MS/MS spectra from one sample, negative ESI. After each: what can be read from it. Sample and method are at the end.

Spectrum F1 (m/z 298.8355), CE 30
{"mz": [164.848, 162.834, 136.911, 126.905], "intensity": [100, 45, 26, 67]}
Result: Likely inorganic or metal-containing ion. Estimated probability 0.80. tR 11.8 min.

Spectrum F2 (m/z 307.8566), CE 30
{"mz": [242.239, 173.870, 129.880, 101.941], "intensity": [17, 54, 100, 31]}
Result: Likely inorganic or metal-containing ion. A better scan would help confirm this. Estimated probability 0.78. tR 11.8 min.

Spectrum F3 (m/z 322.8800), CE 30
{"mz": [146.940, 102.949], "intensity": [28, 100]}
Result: Likely inorganic or metal-containing ion. A better scan would help confirm this. Estimated probability 0.78. tR 11.8 min.

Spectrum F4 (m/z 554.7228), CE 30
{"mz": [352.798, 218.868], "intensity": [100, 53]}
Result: Likely inorganic or metal-containing ion. A better scan would help confirm this. Estimated probability 0.76. tR 11.9 min.

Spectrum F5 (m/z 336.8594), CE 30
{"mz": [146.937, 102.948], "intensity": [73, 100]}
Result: Likely inorganic or metal-containing ion. Estimated probability 0.80. tR 12.0 min.

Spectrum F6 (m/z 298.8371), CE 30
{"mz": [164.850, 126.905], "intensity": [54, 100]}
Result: Likely inorganic or metal-containing ion. A better scan would help confirm this. Estimated probability 0.78. tR 12.0 min.

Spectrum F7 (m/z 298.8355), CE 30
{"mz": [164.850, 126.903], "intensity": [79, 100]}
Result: Likely inorganic or metal-containing ion. A better scan would help confirm this. Estimated probability 0.78. tR 12.0 min.

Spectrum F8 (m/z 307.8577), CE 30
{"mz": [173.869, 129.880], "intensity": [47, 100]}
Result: Likely inorganic or metal-containing ion. A better scan would help confirm this. Estimated probability 0.78. tR 12.0 min.

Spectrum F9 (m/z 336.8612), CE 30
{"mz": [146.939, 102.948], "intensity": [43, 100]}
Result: Likely inorganic or metal-containing ion. Estimated probability 0.80. tR 12.0 min.

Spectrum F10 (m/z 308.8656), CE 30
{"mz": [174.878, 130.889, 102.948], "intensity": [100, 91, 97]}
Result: Likely inorganic or metal-containing ion. Estimated probability 0.80. tR 12.1 min.

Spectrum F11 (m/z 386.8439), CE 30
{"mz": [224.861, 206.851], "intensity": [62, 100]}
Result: Likely inorganic or metal-containing ion. A better scan would help confirm this. Estimated probability 0.75. tR 12.1 min.

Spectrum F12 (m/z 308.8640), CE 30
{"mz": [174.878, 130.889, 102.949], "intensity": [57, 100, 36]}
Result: Likely inorganic or metal-containing ion. Estimated probability 0.80. tR 12.1 min.

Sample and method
Source: Ipomoea batatas
MS platform: Shimadzu LCMS-9030
Study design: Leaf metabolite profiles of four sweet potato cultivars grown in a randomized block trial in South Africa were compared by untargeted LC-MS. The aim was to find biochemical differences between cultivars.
Sample: strain: Bellevue; method: reversed-phase C18, negative mode, Shimadzu LCMS-9030 qTOF; material: leaves; extract: 80% methanol; chromatography: Reversed phase; Shim pack Velox C18 (100 x 2.1 mm, 2.7 um)
Project: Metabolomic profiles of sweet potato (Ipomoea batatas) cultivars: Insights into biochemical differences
